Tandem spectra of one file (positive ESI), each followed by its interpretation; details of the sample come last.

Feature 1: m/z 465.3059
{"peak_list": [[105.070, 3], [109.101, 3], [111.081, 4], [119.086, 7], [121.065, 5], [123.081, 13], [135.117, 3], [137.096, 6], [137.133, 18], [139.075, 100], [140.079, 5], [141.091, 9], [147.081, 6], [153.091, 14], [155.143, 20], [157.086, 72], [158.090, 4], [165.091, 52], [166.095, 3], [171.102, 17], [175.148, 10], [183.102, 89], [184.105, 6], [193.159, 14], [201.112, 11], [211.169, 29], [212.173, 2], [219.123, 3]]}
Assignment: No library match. Ranked ion formulas (unconfirmed): C23H45O9+, score 0.77. Top candidate: [M+H]+ of C23H44O9. Fragments with one fitting formula: 171.102 C9H15O3+, 157.086 C8H13O3+, 155.143 C10H19O+, 137.133 C10H17+, 123.081 C8H11O+. RT = 312 s

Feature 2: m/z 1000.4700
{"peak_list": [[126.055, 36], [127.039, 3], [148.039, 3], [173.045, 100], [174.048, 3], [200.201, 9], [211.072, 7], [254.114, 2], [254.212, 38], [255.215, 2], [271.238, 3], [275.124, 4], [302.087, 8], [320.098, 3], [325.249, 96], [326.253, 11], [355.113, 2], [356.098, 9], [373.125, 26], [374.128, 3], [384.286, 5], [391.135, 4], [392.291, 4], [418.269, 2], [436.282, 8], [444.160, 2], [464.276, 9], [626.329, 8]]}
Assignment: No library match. No formula scored well. Fragments with one fitting formula: 173.045 C7H9O5+, 126.055 C6H8NO2+. RT = 315 s

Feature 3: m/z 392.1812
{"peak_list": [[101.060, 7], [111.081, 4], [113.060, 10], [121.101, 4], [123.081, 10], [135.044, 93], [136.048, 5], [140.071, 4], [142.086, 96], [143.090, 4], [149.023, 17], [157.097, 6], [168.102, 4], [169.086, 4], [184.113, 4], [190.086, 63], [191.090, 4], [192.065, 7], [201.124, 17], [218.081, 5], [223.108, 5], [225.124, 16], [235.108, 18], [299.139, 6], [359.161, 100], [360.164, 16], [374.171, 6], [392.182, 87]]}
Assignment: Tentative composition C19H26N3O6+. Estimated probability 0.59. RT = 317 s

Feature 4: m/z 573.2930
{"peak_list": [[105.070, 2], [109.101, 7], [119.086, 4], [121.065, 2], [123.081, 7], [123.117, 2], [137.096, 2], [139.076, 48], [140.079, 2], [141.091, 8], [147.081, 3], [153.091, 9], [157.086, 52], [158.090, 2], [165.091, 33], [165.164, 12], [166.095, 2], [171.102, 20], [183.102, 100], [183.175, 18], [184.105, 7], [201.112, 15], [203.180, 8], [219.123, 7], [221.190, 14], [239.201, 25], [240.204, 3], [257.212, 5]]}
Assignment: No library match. Ranked ion formulas (unconfirmed): C28H45O12+, score 0.26. Fragments with one fitting formula: 171.102 C9H15O3+, 165.164 C12H21+, 157.086 C8H13O3+, 141.091 C8H13O2+, 109.101 C8H13+. RT = 319 s

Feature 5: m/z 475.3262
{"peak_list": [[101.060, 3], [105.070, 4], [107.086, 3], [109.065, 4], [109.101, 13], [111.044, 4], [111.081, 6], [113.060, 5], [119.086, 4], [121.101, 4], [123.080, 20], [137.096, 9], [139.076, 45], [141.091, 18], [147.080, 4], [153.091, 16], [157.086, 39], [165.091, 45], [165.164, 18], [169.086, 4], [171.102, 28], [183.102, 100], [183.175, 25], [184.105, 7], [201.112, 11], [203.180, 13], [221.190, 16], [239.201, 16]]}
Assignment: Tentative composition C25H47O8+. Another ion of the same compound would help confirm this. Estimated probability 0.73. RT = 320 s

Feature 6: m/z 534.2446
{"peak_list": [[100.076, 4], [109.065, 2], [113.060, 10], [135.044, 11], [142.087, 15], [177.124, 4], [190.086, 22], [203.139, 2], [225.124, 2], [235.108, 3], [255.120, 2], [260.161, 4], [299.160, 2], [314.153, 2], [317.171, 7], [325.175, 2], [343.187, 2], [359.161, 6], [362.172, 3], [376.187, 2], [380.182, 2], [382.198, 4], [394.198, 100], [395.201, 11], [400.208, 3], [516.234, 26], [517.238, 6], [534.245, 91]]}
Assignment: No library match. Ranked ion formulas (unconfirmed): C26H36N3O9+, score 0.72. Top candidate: [M+H]+ of C26H35N3O9. Mass differences fit H2O to 516.234. Fragments with one fitting formula: 142.087 C7H12NO2+, 113.060 C6H9O2+. RT = 324 s

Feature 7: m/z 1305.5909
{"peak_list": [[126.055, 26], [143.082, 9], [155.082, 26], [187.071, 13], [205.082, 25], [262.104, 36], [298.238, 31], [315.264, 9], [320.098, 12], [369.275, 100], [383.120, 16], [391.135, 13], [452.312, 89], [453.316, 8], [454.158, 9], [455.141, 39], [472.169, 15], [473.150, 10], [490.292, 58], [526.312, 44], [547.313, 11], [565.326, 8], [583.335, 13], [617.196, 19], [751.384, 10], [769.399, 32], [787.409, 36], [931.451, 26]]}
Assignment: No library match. No formula scored well. Fragments with one fitting formula: 155.082 C7H11N2O2+, 143.082 C6H11N2O2+, 126.055 C6H8NO2+. RT = 331 s

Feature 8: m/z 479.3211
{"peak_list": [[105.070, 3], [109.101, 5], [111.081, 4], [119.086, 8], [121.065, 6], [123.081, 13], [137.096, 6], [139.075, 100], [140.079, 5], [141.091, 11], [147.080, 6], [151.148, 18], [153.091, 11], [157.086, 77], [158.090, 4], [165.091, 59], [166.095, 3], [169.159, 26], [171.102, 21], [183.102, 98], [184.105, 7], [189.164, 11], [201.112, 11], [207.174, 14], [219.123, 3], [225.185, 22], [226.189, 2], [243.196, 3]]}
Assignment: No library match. Ranked ion formulas (unconfirmed): C24H47O9+, score 0.73. Top candidate: [M+H]+ of C24H46O9. Assuming C24H47O9+: fragment formulas: 225.185 C14H25O2+, 183.102 C10H15O3+, 169.159 C11H21O+, 165.091 C10H13O2+, 157.086 C8H13O3+, 139.075 C8H11O2+. RT = 339 s

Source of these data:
Organism or sample type: Mycobacterium sp. BK558
Acquired on: Q Exactive
Study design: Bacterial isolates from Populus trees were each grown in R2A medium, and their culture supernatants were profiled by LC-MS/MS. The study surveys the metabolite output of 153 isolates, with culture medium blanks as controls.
This injection: medium: R2A; method: C18 reverse phase, positive mode, Q Exactive; material: culture supernatant; extract: methanol-water (1:1); strain: Mycobacterium sp. BK558
Data set: Populus trees 153 microbial isolates
Tags: Populus tree, Plant-microbiome
